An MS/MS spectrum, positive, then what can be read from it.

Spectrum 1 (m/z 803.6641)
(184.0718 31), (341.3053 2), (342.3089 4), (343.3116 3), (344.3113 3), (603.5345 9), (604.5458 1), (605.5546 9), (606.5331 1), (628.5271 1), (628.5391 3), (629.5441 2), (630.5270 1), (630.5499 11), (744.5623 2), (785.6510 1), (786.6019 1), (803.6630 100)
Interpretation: Likely formula C45H88NO7P ([M+NH4]+, ion C45H92N2O7P+). Confidence 0.73. Retention 7.0 min.
Assigned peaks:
  803.6630 = C45H92N2O7P+ precursor
  628.5391 = C37H75NO4P+
  605.5546 = C42H71NO+•
  184.0718 = C5H15NO4P+

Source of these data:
Organism or sample type: Homo sapiens
This injection: genotype: empty vector; dose: 200 uM; material: cells; time: 24 h; method: QTOF positive mode; treatment: oleic acid; strain: Huh7 Lok cell line; medium: delipidated serum DMEM
Data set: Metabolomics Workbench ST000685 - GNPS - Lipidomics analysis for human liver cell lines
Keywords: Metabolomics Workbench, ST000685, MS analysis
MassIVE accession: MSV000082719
